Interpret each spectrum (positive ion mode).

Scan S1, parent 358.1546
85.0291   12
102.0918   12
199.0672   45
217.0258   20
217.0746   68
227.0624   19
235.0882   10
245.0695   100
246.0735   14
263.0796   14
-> Fragments with one fitting formula: 102.0918 C5H12NO+, 85.0291 C4H5O2+. RT 62 s.

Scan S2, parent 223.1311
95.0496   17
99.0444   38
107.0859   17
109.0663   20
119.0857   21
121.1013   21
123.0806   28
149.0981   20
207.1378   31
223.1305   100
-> Fragments with one fitting formula: 119.0857 C9H11+, 99.0444 C5H7O2+. RT 156 s.

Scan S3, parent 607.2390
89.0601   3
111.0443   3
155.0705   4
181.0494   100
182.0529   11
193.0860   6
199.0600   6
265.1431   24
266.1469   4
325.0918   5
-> C30H39O13+; most likely C30H38O13 as [M+H]+. No structure assigned. RT 179 s.
Annotated peaks: 325.0918: C15H17O8+; 265.1431: C15H21O4+; 199.0600: C9H11O5+; 193.0860: C11H13O3+; 181.0494: C9H9O4+

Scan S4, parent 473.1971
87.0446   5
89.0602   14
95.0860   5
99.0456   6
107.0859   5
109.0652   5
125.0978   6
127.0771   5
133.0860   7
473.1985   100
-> Fragments with one fitting formula: 133.0860 C6H13O3+, 109.0652 C7H9O+, 107.0859 C8H11+, 95.0860 C7H11+, 89.0602 C4H9O2+, 87.0446 C4H7O2+. Possible markers: 133.0860 (polyethylene glycol unit), 89.0602 (polyethylene glycol unit). RT 188 s.

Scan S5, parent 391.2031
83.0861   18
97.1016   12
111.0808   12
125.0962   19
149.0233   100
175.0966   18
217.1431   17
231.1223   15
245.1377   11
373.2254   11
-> Fragments with one fitting formula: 111.0808 C7H11O+, 97.1016 C7H13+, 83.0861 C6H11+. RT 213 s.

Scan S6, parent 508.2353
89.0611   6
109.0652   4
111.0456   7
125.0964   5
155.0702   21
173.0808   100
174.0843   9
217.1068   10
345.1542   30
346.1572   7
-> Fragments with one fitting formula: 155.0702 C8H11O3+. RT 224 s.

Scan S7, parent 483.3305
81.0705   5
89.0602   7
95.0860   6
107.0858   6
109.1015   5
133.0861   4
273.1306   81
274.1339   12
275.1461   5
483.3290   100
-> Best ion formula, uncertain: C25H48NaO7+. This ion alone may not settle the call. RT 304 s.
Annotated peaks: 483.3290: C25H48NaO7+ precursor; 275.1461: C11H24NaO6+; 273.1306: C11H22NaO6+; 109.1015: C8H13+; 107.0858: C8H11+; 95.0860: C7H11+; 81.0705: C6H9+

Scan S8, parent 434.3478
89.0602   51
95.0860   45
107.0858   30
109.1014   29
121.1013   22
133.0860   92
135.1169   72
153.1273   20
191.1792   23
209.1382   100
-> C23H48NO6+; most likely C23H44O6 as [M+NH4]+. No structure assigned. RT 305 s.
Annotated peaks: 209.1382: C9H21O5+; 191.1792: C14H23+; 153.1273: C10H17O+; 135.1169: C10H15+; 109.1014: C8H13+; 107.0858: C8H11+; 95.0860: C7H11+

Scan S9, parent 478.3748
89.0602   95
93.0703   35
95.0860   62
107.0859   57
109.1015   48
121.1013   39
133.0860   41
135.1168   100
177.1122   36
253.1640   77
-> C25H52NO7+; most likely C25H48O7 as [M+NH4]+. No structure assigned. RT 306 s.
Annotated peaks: 253.1640: C11H25O6+; 135.1168: C10H15+; 109.1015: C8H13+; 107.0859: C8H11+; 95.0860: C7H11+; 93.0703: C7H9+

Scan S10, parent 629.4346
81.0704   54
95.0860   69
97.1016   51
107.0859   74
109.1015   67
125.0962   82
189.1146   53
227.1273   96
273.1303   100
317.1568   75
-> Fragments with one fitting formula: 109.1015 C8H13+, 107.0859 C8H11+, 97.1016 C7H13+, 95.0860 C7H11+, 81.0704 C6H9+. RT 310 s.

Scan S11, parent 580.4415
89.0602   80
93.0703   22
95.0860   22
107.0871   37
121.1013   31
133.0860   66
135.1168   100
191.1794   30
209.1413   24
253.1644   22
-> Formula candidates: C30H62NO9+ 0.66. Assuming C30H62NO9+: fragment formulas: 253.1644 C11H25O6+, 191.1794 C14H23+, 135.1168 C10H15+, 133.0860 C6H13O3+, 95.0860 C7H11+, 93.0703 C7H9+, 89.0602 C4H9O2+. RT 311 s.

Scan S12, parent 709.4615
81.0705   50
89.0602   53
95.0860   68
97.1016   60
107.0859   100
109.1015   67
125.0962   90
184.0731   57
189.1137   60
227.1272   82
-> Fragments with one fitting formula: 109.1015 C8H13+, 107.0859 C8H11+, 97.1016 C7H13+, 95.0860 C7H11+, 89.0602 C4H9O2+, 81.0705 C6H9+. Possible markers: 89.0602 (polyethylene glycol unit). RT 312 s.

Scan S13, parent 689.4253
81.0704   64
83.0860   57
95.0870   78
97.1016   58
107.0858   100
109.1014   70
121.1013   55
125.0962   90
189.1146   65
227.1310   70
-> Fragments with one fitting formula: 109.1014 C8H13+, 107.0858 C8H11+, 97.1016 C7H13+, 83.0860 C6H11+, 81.0704 C6H9+. RT 315 s.

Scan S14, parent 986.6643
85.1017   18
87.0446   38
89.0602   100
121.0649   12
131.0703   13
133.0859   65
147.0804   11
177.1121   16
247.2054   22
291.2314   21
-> [M+NH4]+ of C49H92O18; best candidate, uncertain: CCCCCCCCCc1ccc(OCCOCCOCCOCCOCCOCCOCCOCCOCCOCCOCCOCCOCCOCCOCCOCCOCCO)cc1. RT 321 s.
Annotated peaks: 291.2314: C19H31O2+; 247.2054: C17H27O+; 177.1121: C8H17O4+; 147.0804: C10H11O+; 133.0859: C6H13O3+; 131.0703: C6H11O3+; 121.0649: C8H9O+; 89.0602: C4H9O2+; 87.0446: C4H7O2+; 85.1017: C6H13+
Ranked candidates for C49H92O18 [M+NH4]+: 60% CCCCCCCCCc1ccc(OCCOCCOCCOCCOCCOCCOCCOCCOCCOCCOCCOCCOCCOCCOCCOCCOCCO)cc1; 40% other

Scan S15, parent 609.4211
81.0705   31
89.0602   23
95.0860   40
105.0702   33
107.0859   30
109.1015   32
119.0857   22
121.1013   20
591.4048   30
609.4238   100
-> Formula candidates: C31H61O11+ 0.68; C32H57N4O7+ 0.15. Top candidate: [M+H]+ of C31H60O11. Assuming C31H61O11+: peaks explained: 119.0857 C9H11+, 109.1015 C8H13+, 107.0859 C8H11+, 105.0702 C8H9+, 95.0860 C7H11+, 89.0602 C4H9O2+, 81.0705 C6H9+. RT 327 s.

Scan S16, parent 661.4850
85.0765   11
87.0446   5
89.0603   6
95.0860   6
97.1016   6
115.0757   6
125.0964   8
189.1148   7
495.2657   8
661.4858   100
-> Composition C34H70NaO10+; not identified further. This ion alone may not settle the call. RT 360 s.

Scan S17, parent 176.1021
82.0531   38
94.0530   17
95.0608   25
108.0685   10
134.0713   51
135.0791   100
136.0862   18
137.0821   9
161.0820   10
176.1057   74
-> Unassigned. RT 369 s.

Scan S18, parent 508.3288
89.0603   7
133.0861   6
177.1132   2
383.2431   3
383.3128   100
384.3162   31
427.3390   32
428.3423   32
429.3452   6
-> Fragments with one fitting formula: 133.0861 C6H13O3+, 89.0603 C4H9O2+. RT 372 s.

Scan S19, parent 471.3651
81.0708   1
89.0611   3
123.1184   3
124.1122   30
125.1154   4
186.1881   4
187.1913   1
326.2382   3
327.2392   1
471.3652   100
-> Composition C25H52NaO6+; not identified further. This ion alone may not settle the call. RT 376 s.

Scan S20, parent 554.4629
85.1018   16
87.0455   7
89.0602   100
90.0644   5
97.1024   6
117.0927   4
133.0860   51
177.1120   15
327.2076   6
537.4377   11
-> Precursor loses NH3 to 537.4377. Fragments with one fitting formula: 133.0860 C6H13O3+, 89.0602 C4H9O2+, 85.1018 C6H13+. Possible markers: 133.0860 (polyethylene glycol unit), 89.0602 (polyethylene glycol unit). RT 377 s.

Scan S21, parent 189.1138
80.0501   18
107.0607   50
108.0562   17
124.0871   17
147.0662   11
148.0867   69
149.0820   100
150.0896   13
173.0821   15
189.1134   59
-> Best ion formula, uncertain: C10H13N4+. RT 433 s.
Annotated peaks: 189.1134: C10H13N4+ precursor; 173.0821: C9H9N4+; 150.0896: C7H10N4+•; 149.0820: C7H9N4+; 148.0867: C8H10N3+; 147.0662: C7H7N4+; 124.0871: C6H10N3+; 108.0562: C5H6N3+; 107.0607: C6H7N2+; 80.0501: C5H6N+

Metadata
Source given for the study: environmental samples
MS platform: Q Exactive
Study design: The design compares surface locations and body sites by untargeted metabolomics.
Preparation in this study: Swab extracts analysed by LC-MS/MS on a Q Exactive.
Run details: area: passenger; material: car surface swab
Dataset: MS Human habitat Group 3
Repository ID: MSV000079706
